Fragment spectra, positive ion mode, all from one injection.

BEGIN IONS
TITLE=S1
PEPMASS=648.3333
156.0406 16 C5H6N3O3+
162.0921 44 C10H12NO+
202.0630 15 C15H8N+
217.0739 19 C15H9N2+
217.1308 16
227.0989 29 C5H15N4O6+
245.1006 18
245.1329 42 C19H17+
246.1356 25 C12H16N5O+
261.1766 24
263.1374 19 C14H19N2O3+
289.1482 60 C11H21N4O5+
290.1567 50
302.3750 16
309.1859 22 C21H25O2+
346.1526 18
351.0774 19
360.1566 25
360.1876 100
361.1956 17
369.1585 24
389.1381 23 C24H21O5+
486.2697 28
533.2818 51
534.2628 26 C30H36N3O6+ (C5H10N2O lost)
597.3074 19
645.0234 16
646.2213 20
END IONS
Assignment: Tentative composition C35H46N5O7+. This scan alone may not settle the call. RT 207 s.

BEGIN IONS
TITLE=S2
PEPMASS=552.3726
115.9588 2
143.0726 2
164.9807 3
166.1367 3
183.1485 9 C10H19N2O+
201.1199 2
211.1426 13 C11H19N2O2+
229.1534 40 C11H21N2O3+
229.9328 3
230.1192 2 C14H16NO2+
230.1551 5
240.0108 3
319.9387 2
321.9209 4
324.2301 9 C17H30N3O3+
326.2899 2 C17H36N5O+
329.1107 2
329.1683 3 C15H25N2O6+
329.6848 2
342.1937 2 C17H28NO6+
342.2375 3
360.1818 2
366.1793 2 C16H24N5O5+ (C12H26O lost)
422.2720 2
440.2995 3
481.1695 3
527.0057 2
552.3746 100 precursor
END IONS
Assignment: Tentative composition C28H50N5O6+. RT 211 s.
Ranked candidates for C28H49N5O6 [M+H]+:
CCC(C)C(N)C(=O)N1CCCC1C(=O)NC(C(=O)N1CCCC1C(=O)NC(C(=O)O)C(C)CC)C(C)CC (in silico): 0.20
other: 0.80

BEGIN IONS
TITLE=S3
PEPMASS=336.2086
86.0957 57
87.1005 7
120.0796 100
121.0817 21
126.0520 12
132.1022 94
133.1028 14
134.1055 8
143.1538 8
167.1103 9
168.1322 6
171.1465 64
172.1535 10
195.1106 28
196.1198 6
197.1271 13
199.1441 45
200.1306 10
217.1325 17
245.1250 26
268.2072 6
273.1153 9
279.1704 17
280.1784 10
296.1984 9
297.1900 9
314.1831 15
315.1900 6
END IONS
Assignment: Low-mass fragments fit 143.1538 C8H19N2+, 86.0957 C5H12N+. No confident formula. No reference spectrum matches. RT 212 s.

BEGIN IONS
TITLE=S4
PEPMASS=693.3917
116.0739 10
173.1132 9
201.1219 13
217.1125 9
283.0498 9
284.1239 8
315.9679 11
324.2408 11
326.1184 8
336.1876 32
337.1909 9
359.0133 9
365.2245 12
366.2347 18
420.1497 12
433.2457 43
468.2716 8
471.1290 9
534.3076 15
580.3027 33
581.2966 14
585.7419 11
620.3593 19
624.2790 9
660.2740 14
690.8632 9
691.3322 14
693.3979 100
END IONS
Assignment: [M+Na]+ of C35H54N6O7; a weak lead is CC(C)CC(NC(=O)C(Cc1ccccc1)NC(=O)C1CCCN1C(=O)C1CCCN1C(=O)C(NC(=O)C(N)C(C)C)C(C)C)C(=O)O or something close to it. Class: Polypeptides. This ion alone may not settle the call. RT 214 s.

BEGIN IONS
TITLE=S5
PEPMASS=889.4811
217.1127 17
217.1363 13
229.1202 33
229.1577 62 C16H21O+
230.1644 25 C14H20N3+
240.1775 15
245.1314 19
252.1465 16
263.1335 22
264.1416 13
268.1597 14 C8H22N5O5+
286.1743 36
324.2267 17 C17H30N3O3+
360.1920 23
363.1714 19
383.2181 82
384.2422 20
399.2120 18
530.3031 24
543.2491 13
576.9861 17
581.3498 13
627.2051 14
627.3622 31
782.7680 15
791.3483 15
837.4850 15
889.4922 100
END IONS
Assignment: [M+H]+ of C46H64N8O10; a weak lead is CCC(C)C(NC(=O)C1CCCN1C(=O)CNC(=O)C1CCCN1C(=O)C(Cc1ccccc1)NC(=O)C1CCCN1C(=O)C(Cc1ccc(O)cc1)NC(=O)C(N)C(C)C)C(=O)O or something close to it. Class: Carboxylic acids and derivatives. This scan alone may not settle the call. RT 215 s.
Ranked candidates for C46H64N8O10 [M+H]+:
CCC(C)C(NC(=O)C1CCCN1C(=O)CNC(=O)C1CCCN1C(=O)C(Cc1ccccc1)NC(=O)C1CCCN1C(=O)C(Cc1ccc(O)cc1)NC(=O)C(N)C(C)C)C(=O)O: 0.34
other: 0.66

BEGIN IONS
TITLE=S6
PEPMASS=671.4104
171.1542 3
195.1133 4 C10H15N2O2+
217.1306 13
244.1290 3
245.1195 8
264.1403 5
276.3047 3
279.1703 8
295.1853 3
296.1924 3
298.2120 3
342.1633 3
343.1794 3
360.1906 4
361.1906 4
376.2231 13
377.2405 4
383.2444 4
388.1930 2
424.2202 3
434.0341 3
435.2256 2
473.2750 100
474.0650 4
474.2725 25 C24H36N5O5+ (C11H19NO2 lost)
475.3056 3
586.9565 3
671.4136 45 precursor
END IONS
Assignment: [M+H]+ of C35H54N6O7; a weak lead is CC(C)CC(NC(=O)C(Cc1ccccc1)NC(=O)C1CCCN1C(=O)C1CCCN1C(=O)C(NC(=O)C(N)C(C)C)C(C)C)C(=O)O or something close to it. Class: Polypeptides. RT 219 s.
Ranked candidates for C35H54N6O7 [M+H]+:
CC(C)CC(NC(=O)C(Cc1ccccc1)NC(=O)C1CCCN1C(=O)C1CCCN1C(=O)C(NC(=O)C(N)C(C)C)C(C)C)C(=O)O: 0.51
CCC(C)C(NC(=O)C(Cc1ccccc1)NC(=O)C1CCCN1C(=O)C1CCCN1C(=O)C(NC(=O)C(N)C(C)C)C(C)C)C(=O)O (in silico): 0.05
other: 0.44

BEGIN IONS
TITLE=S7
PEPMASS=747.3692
143.0667 16
186.0921 15 C12H12NO+
231.1133 14
231.1679 14
233.1248 69 C8H17N4O4+
234.1332 21
255.1065 14
261.1246 61
262.1153 19
283.1204 17
314.1645 23
318.6656 18
327.1507 14
346.2065 14 C14H28N5O5+
376.1895 100
377.1862 33
397.0301 15
469.2552 19
489.2235 14
489.2555 15
512.5562 26
565.2787 21
604.3181 15
626.3637 19
632.2951 77 C35H42N3O8+ (C4H9N3O lost)
686.8412 14
718.2613 16
747.3752 21 precursor
END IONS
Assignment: Likely formula C39H50N6O9 ([M+H]+, ion C39H51N6O9+). Class: Polypeptides. This scan alone may not settle the call. RT 223 s.

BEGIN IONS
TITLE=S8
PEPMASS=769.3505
195.1048 13
199.1409 17 C8H20N2NaO2+
205.1406 13
244.1308 17
245.1394 16
276.0694 10
326.0425 11
409.7872 10
453.1819 16
455.2772 14
494.2986 12
497.0915 16 C25H18N2NaO8+
505.2174 11
509.2363 22
511.2416 10
549.2563 16
568.2489 12
610.2419 11
614.2777 10
626.2955 15
657.2524 12
672.3052 35
672.9737 21
673.2968 23
708.0306 10
721.6862 15
761.3261 20
769.3478 100 precursor
END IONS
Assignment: Likely formula C39H50N6O9 ([M+Na]+, ion C39H50N6NaO9+). This ion alone may not settle the call. RT 224 s.

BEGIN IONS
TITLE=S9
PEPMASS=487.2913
132.0783 12
149.0172 4 C3H5N2O5+
162.0918 15 C10H12NO+
189.0904 17 C12H13O2+
200.1815 10
216.1319 17 C9H18N3O3+
217.1422 6
245.1721 35 C13H25O4+
249.1036 15 C16H13N2O+
254.1499 13 C12H20N3O3+
265.1554 16
273.1655 10 C14H25O5+
299.1888 11 C17H23N4O+ (C9H16O4 lost)
323.0556 12
332.0609 14
337.1946 11
374.2109 13 C25H28NO2+ (CH11N3O3 lost)
375.2016 10
388.2144 14
398.0447 5
401.1961 10
423.0448 10
426.0043 13
428.2771 11
433.1423 9
443.0952 10
445.0690 9
487.2880 100 precursor
END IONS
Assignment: Likely formula C26H38N4O5 ([M+H]+, ion C26H39N4O5+). This scan alone may not settle the call. RT 225 s.

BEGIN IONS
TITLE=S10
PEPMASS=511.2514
156.0748 10 C6H10N3O2+
173.1297 11 C8H17N2O2+
193.8806 14
227.1216 61 C7H19N2O6+
228.1010 5 C14H14NO2+
229.1539 28 C11H21N2O3+
230.1530 10 C15H20NO+
255.1088 100 C10H15N4O4+
255.2298 4
256.0478 10
256.1031 12
257.1269 8 C15H17N2O2+
283.0786 11
283.1079 45 C16H15N2O3+
284.1101 11
285.1010 12
308.1796 11 C12H26N3O6+
372.8000 10
375.1082 5
380.1672 16
381.1657 14
382.1572 11 C24H20N3O2+ (C3H15NO4 lost)
406.8302 14
427.1840 4 C23H27N2O6+ (C4H8N2 lost)
469.1836 9
472.2842 7
478.3654 7
493.2431 9 C27H33N4O5+ (H2O lost)
END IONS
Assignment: Likely formula C27H34N4O6 ([M+H]+, ion C27H35N4O6+). This scan alone may not settle the call. RT 233 s.

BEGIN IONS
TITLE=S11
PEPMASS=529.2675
183.1505 16 C10H19N2O+
209.1029 19
218.1148 19
225.1371 17 C15H17N2+
227.0463 17
227.1224 39 C7H19N2O6+
228.1218 26 C11H18NO4+
229.1547 50 C11H21N2O3+
229.9187 16
245.1157 22 C15H17O3+
255.0609 11 C10H11N2O6+
255.1127 99 C15H15N2O2+
283.0525 22
283.1103 100 C21H15O+
306.0928 15 C15H16NO6+
311.1349 19
332.2390 18
342.1811 13
355.1339 12 C24H19O3+ (C3H18N4O4 lost)
361.9627 18
376.1682 12
380.1582 47 C21H22N3O4+ (C6H15NO3 lost)
381.1461 37
483.2577 14 C26H35N4O5+ (CH2O2 lost)
485.9982 11
493.2349 11
511.2624 23
512.2781 22
END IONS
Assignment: Tentative composition C27H37N4O7+. This ion alone may not settle the call. RT 233 s.

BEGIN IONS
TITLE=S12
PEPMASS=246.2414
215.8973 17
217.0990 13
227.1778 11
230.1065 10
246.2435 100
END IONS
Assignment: Tentative composition C14H32NO2+. This scan alone may not settle the call. RT 243 s.

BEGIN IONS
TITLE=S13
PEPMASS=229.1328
130.0624 2
159.0910 4 C10H11N2+ (C4H6O lost)
169.0839 2
173.1056 2 C11H13N2+ (C3H4O lost)
185.1110 2
186.1152 2
201.0984 2
213.1028 2 C13H13N2O+ (CH4 lost)
214.1087 10
215.1015 2
229.1335 100 precursor
END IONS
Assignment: [M+H]+ of C14H16N2O; best candidate, uncertain: 7-methoxy-1,2,3,4-tetrahydroacridin-9-amine, COc1ccc2nc3c(c(N)c2c1)CCCC3. RT 244 s.
Ranked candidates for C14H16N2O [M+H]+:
7-methoxy-1,2,3,4-tetrahydroacridin-9-amine, COc1ccc2nc3c(c(N)c2c1)CCCC3: 0.65
other: 0.35

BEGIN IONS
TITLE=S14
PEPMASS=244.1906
97.0638 8 C6H9O+ (C7H17NO2 lost)
119.0840 9 C9H11+ (C4H15NO3 lost)
123.1193 7
163.1490 6 C12H19+ (CH7NO3 lost)
173.1263 7
180.1709 15
181.1545 4
225.8935 7
226.1799 100 C13H24NO2+ (H2O lost)
226.8952 4
227.1813 24
244.1910 9 precursor
END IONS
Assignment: Likely formula C13H25NO3 ([M+H]+, ion C13H26NO3+). This scan alone may not settle the call. RT 244 s.

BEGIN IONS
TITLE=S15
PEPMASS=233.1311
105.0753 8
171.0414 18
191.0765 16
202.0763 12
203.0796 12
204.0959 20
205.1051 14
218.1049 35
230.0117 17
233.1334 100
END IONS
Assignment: The ion is C18H17+. This scan alone may not settle the call. Much of the strong signal is not assigned to this ion. RT 247 s.

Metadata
Species: Staphylococcus aureus
Acquired on: maXis
Extract: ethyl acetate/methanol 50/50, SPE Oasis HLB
Material: bacterial isolate extract
Clinical group: atopic dermatitis
Project: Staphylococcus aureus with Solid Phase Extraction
Tags: metabolomics, LC-MS
